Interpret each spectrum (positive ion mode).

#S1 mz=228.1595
81.0705 / 175 = C6H9+ (C6H13NO3 lost)
84.9611 / 125
85.0653 / 226 = C5H9O+ (C7H13NO2 lost)
93.0712 / 119
95.0497 / 155 = C6H7O+ (C6H15NO2 lost)
95.0860 / 218 = C7H11+ (C5H11NO3 lost)
99.0447 / 185 = C5H7O2+ (C7H15NO lost)
107.0860 / 173 = C8H11+ (C4H11NO3 lost)
109.0652 / 234 = C7H9O+ (C5H13NO2 lost)
109.1027 / 114
123.0807 / 1000
125.0602 / 161 = C7H9O2+ (C5H13NO lost)
149.0960 / 136 = C10H13O+ (C2H9NO2 lost)
151.0754 / 271 = C9H11O2+ (C3H11NO lost)
155.0703 / 155 = C8H11O3+ (C4H11N lost)
165.0910 / 691 = C10H13O2+ (C2H9NO lost)
167.1067 / 336 = C10H15O2+ (C2H7NO lost)
181.0498 / 143
185.0484 / 184
193.0861 / 160
201.0463 / 162
203.0589 / 237
-> C12H22NO3+; most likely C12H18O3 as [M+NH4]+. No structure assigned. Eluted at 1.4 min.
Ranked candidates for C12H18O3 [M+NH4]+: Jasmonic acid, CCC=CCC1C(=O)CCC1CC(=O)O 0.10 | not listed 0.90

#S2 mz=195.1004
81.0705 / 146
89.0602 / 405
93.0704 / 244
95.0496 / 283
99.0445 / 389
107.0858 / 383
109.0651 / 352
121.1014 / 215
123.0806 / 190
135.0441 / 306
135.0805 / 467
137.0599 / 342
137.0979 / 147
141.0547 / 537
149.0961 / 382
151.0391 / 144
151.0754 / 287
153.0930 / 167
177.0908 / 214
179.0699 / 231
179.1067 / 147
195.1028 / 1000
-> Losses from the precursor: H2O to 177.0908, CH2O2 to 149.0961. By mass alone: 149.0961 C10H13O+, 141.0547 C7H9O3+, 109.0651 C7H9O+, 107.0858 C8H11+, 99.0445 C5H7O2+, 95.0496 C6H7O+, 93.0704 C7H9+, 89.0602 C4H9O2+, 81.0705 C6H9+. Often a marker: 89.0602 (polyethylene glycol unit); isomers are possible. Formula: undetermined. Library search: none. Eluted at 1.5 min.

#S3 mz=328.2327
85.0401 / 14
87.0447 / 15
89.0603 / 759 = C4H9O2+
90.0636 / 43
107.0706 / 15
116.0708 / 25
133.0860 / 639 = C6H13O3+ (C8H21NO4 lost)
134.0894 / 42
151.0965 / 14
177.1121 / 238 = C8H17O4+ (C6H17NO3 lost)
178.1153 / 31
182.0926 / 14
195.1229 / 50 = C8H19O5+ (C6H15NO2 lost)
197.1283 / 11
200.1029 / 69
221.1380 / 17
239.1489 / 43 = C10H23O6+ (C4H11NO lost)
283.1750 / 1000 = C12H27O7+ (C2H7N lost)
284.1784 / 171
285.1803 / 20
312.1906 / 17
328.2326 / 78 = precursor
-> Tentatively CCOCCOCCOCCOCCOCCOCCO (C14H30O7, [M+NH4]+). Likely class: Organooxygen compounds. Eluted at 1.6 min.
Ranked candidates for C14H30O7 [M+NH4]+: CCOCCOCCOCCOCCOCCOCCO 0.62 | not listed 0.38

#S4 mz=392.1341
123.0442 / 164 = C7H7O2+
139.0390 / 105 = C7H7O3+
147.0441 / 76 = C9H7O2+
149.0234 / 547 = C8H5O3+
150.0267 / 80
151.0390 / 656 = C8H7O3+
152.0425 / 65
153.0543 / 25
163.0391 / 49 = C9H7O3+
165.0545 / 64 = C9H9O3+
167.0339 / 62 = C8H7O4+
173.0595 / 22
181.0495 / 80 = C9H9O4+
193.0495 / 65 = C10H9O4+ (C9H13NO4 lost)
207.0655 / 21
215.0702 / 18
217.0858 / 27
243.0653 / 14
285.0757 / 51 = C16H13O5+ (C3H9NO3 lost)
303.0862 / 1000 = C16H15O6+ (C3H7NO2 lost)
304.0895 / 214
305.0894 / 20
-> C19H22NO8+; most likely C19H18O8 as [M+NH4]+. No structure assigned. Eluted at 1.5 min.

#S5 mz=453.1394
85.0290 / 94 = C4H5O2+
97.0293 / 18
109.0294 / 12
119.0507 / 12
123.0442 / 514 = C7H7O2+
124.0491 / 47
127.0404 / 28
139.0390 / 1000 = C7H7O3+
140.0424 / 92
145.0505 / 15
147.0439 / 121 = C9H7O2+
151.0392 / 55 = C8H7O3+
163.0412 / 44
165.0546 / 220 = C9H9O3+
166.0589 / 12
169.0518 / 14
207.0650 / 58 = C11H11O4+
223.0955 / 14
253.1053 / 19
273.0798 / 43
291.0859 / 203 = C15H15O6+ (C6H10O5 lost)
292.0955 / 38
-> Tentatively Catechin 7-O-glucopyranoside, OCC1OC(Oc2cc(O)c3c(c2)OC(c2ccc(O)c(O)c2)C(O)C3)C(O)C(O)C1O or a related isomer (C21H24O11, [M+H]+). Likely class: Flavonoids. Eluted at 1.5 min.
Ranked candidates for C21H24O11 [M+H]+: Catechin 7-O-glucopyranoside, OCC1OC(Oc2cc(O)c3c(c2)OC(c2ccc(O)c(O)c2)C(O)C3)C(O)C(O)C1O 0.50 | Catechin-5-O-glucoside, OCC1OC(Oc2cc(O)cc3c2CC(O)C(c2ccc(O)c(O)c2)O3)C(O)C(O)C1O 0.17 | Catechin 4'-O-glucopyranoside, OCC1OC(Oc2ccc(C3Oc4cc(O)cc(O)c4CC3O)cc2O)C(O)C(O)C1O 0.07 | Catechin 3'-glucoside, OCC1OC(Oc2cc(C3Oc4cc(O)cc(O)c4CC3O)ccc2O)C(O)C(O)C1O 0.05 | not listed 0.21

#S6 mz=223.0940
93.0704 / 11 = C7H9+ (C3H7NaO4 lost)
95.0497 / 14 = C6H7O+ (C4H9NaO3 lost)
95.0860 / 10 = C7H11+ (C3H5NaO4 lost)
99.0444 / 21 = C5H7O2+ (C5H9NaO2 lost)
105.0700 / 8 = C8H9+ (C2H7NaO4 lost)
107.0860 / 15 = C8H11+ (C2H5NaO4 lost)
109.0650 / 13 = C7H9O+ (C3H7NaO3 lost)
111.0807 / 10 = C7H11O+ (C3H5NaO3 lost)
115.0405 / 9
119.0858 / 14 = C9H11+ (CH5NaO4 lost)
121.0651 / 9 = C8H9O+ (C2H7NaO3 lost)
121.1015 / 10
123.0807 / 24
149.0961 / 19 = C10H13O+ (H3NaO3 lost)
151.0758 / 8 = C9H11O2+ (CH5NaO2 lost)
163.1114 / 8
165.0912 / 15 = C10H13O2+ (H3NaO2 lost)
205.0837 / 18 = C10H14NaO3+ (H2O lost)
205.1227 / 9
207.0998 / 18
207.1408 / 14
223.0941 / 1000 = precursor
-> Tentative composition C10H16NaO4+. Eluted at 1.6 min.

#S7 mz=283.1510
87.0453 / 8
89.0603 / 215 = C4H9O2+ (C9H15NaO3 lost)
90.0636 / 10
95.0496 / 9 = C6H7O+ (C7H17NaO4 lost)
99.0446 / 15 = C5H7O2+ (C8H17NaO3 lost)
109.0661 / 7
123.0818 / 7
133.0860 / 104 = C6H13O3+ (C7H11NaO2 lost)
134.0910 / 7
177.1123 / 20 = C8H17O4+ (C5H7NaO lost)
183.1027 / 6
197.0516 / 7
225.1097 / 29 = C10H18NaO4+ (C3H6O lost)
239.0588 / 41
239.1484 / 14
243.0544 / 10
255.0355 / 7
257.0694 / 55
265.1127 / 9
265.1410 / 105 = C13H22NaO4+ (H2O lost)
266.1443 / 15
283.1513 / 1000 = precursor
-> Tentative composition C13H24NaO5+. This scan alone may not settle the call. Eluted at 1.5 min.

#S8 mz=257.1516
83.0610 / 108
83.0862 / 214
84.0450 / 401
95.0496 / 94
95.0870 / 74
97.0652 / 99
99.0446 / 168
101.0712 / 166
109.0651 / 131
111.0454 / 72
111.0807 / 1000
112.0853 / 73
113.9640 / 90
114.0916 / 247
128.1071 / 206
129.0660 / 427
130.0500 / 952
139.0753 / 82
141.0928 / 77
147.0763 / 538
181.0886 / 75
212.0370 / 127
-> By mass alone: 130.0500 C5H8NO3+, 129.0660 C5H9N2O2+, 128.1071 C7H14NO+, 114.0916 C6H12NO+, 111.0807 C7H11O+, 109.0651 C7H9O+, 101.0712 C4H9N2O+, 99.0446 C5H7O2+, 97.0652 C6H9O+, 95.0496 C6H7O+, 84.0450 C4H6NO+, 83.0862 C6H11+, 83.0610 C4H7N2+. Often a marker: 84.0450 (glutamate or glutamine fragment); isomers are possible. Formula: undetermined. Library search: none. Eluted at 1.5 min.

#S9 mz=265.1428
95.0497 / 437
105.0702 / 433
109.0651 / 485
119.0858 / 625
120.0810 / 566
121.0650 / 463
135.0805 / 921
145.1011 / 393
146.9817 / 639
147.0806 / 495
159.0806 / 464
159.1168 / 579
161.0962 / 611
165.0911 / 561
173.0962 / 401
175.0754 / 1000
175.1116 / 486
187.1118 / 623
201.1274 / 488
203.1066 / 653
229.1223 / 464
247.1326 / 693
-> Losses from the precursor: H2O to 247.1326, 2 H2O to 229.1223, CH2O2 + H2O to 201.1274, C6H10O4 to 119.0858. Ranked ion formulas (unconfirmed): C15H21O4+ (90% of fragment height). Under C15H21O4+: peaks explained: 247.1326 C15H19O3+, 229.1223 C15H17O2+, 203.1066 C13H15O2+, 201.1274 C14H17O+, 187.1118 C13H15O+, 175.1116 C12H15O+, 175.0754 C11H11O2+, 173.0962 C12H13O+, 165.0911 C10H13O2+, 161.0962 C11H13O+, 159.1168 C12H15+, 159.0806 C11H11O+, 147.0806 C10H11O+, 145.1011 C11H13+, 121.0650 C8H9O+, 119.0858 C9H11+, 109.0651 C7H9O+, 105.0702 C8H9+, 95.0497 C6H7O+. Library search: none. Eluted at 1.6 min.

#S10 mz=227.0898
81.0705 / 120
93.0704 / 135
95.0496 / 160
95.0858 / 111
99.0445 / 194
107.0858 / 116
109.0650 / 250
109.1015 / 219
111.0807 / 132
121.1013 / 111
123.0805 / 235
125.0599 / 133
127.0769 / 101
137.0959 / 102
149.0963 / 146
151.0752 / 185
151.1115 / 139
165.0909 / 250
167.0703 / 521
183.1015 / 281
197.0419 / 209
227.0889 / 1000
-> By mass alone: 149.0963 C10H13O+, 125.0599 C7H9O2+, 111.0807 C7H11O+, 109.0650 C7H9O+, 107.0858 C8H11+, 99.0445 C5H7O2+, 95.0858 C7H11+, 81.0705 C6H9+. Formula: undetermined. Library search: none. Eluted at 1.6 min.

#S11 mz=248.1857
81.0711 / 75
85.0653 / 492 = C5H9O+ (C7H17NO3 lost)
95.0503 / 54
95.0868 / 73
99.0445 / 317 = C5H7O2+ (C7H19NO2 lost)
107.0858 / 214 = C8H11+ (C4H15NO4 lost)
109.0651 / 155 = C7H9O+ (C5H17NO3 lost)
111.0817 / 57
121.1014 / 114
124.0885 / 75
125.0969 / 108
131.0872 / 67
139.1136 / 56
149.0963 / 162 = C10H13O+ (C2H13NO3 lost)
151.0773 / 61
153.0932 / 91
167.1067 / 1000 = C10H15O2+ (C2H11NO2 lost)
168.1100 / 137
185.1172 / 320 = C10H17O3+ (C2H9NO lost)
195.1015 / 157
213.1147 / 67
248.1879 / 55 = precursor
-> C12H26NO4+; most likely C12H22O4 as [M+NH4]+. No structure assigned. Eluted at 1.4 min.

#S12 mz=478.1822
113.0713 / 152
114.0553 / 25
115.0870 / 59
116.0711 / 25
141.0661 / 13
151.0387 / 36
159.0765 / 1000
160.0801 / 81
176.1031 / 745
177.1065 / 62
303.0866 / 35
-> Ranked ion formulas (unconfirmed): C22H28N3O9+ (86% of fragment height); C23H32N3O4S2+ (93% of fragment height). The first would be C22H27N3O9 as [M+H]+. Under C22H28N3O9+: assigned ions: 176.1031 C6H14N3O3+, 159.0765 C6H11N2O3+, 115.0870 C5H11N2O+, 113.0713 C5H9N2O+. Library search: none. Eluted at 1.4 min.

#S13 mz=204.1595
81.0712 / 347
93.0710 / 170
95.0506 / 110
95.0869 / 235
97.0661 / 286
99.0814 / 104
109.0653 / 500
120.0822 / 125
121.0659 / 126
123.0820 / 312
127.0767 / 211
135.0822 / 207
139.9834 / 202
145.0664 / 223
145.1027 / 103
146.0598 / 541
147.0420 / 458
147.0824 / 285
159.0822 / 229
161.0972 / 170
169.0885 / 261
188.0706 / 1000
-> C10H22NO3+; most likely C10H18O3 as [M+NH4]+. No structure assigned. Much of the strong signal is not assigned to this ion. Eluted at 1.5 min.

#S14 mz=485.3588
81.0705 / 24
84.0813 / 53 = C5H10N+ tetrahydropyridinium (piperidine type)
102.0918 / 1000 = C5H12NO+
103.0951 / 53
123.1171 / 85 = C9H15+
124.1203 / 11
128.1071 / 58 = C7H14NO+
184.1695 / 42 = C11H22NO+
302.1960 / 136 = C15H28NO5+ (C11H21NO lost)
303.1993 / 27
424.3032 / 13
485.3582 / 698 = precursor
-> [M+H]+ of C26H48N2O6, probably CC1(C)CC(OC(=O)CCC(=O)OC2CC(C)(C)N(CCO)C(C)(C)C2)CC(C)(C)N1CCO. Likely class: Piperidines. Eluted at 1.5 min.
Ranked candidates for C26H48N2O6 [M+H]+: CC1(C)CC(OC(=O)CCC(=O)OC2CC(C)(C)N(CCO)C(C)(C)C2)CC(C)(C)N1CCO 0.72 | CCON1C(C)(C)CC(OC(=O)CCC(=O)OC2CC(C)(C)N(OCC)C(C)(C)C2)CC1(C)C 0.04 | not listed 0.24

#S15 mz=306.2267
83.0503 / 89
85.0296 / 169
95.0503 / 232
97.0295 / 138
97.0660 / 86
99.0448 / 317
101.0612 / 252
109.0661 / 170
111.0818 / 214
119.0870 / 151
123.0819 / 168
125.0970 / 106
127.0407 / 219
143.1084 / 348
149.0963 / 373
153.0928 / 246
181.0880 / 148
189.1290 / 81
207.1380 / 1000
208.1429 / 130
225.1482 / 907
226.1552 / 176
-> By mass alone: 99.0448 C5H7O2+. Ranked ion formulas (unconfirmed): C15H32NO5+ (35% of fragment height). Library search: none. Eluted at 1.5 min.

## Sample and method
Listed for the study as a whole: Homo sapiens, environmental samples
Mass spectrometer: Orbitrap (Q-Exactive)
Study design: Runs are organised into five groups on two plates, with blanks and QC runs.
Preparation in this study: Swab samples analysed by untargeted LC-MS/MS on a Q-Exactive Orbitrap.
Material: swab
MassIVE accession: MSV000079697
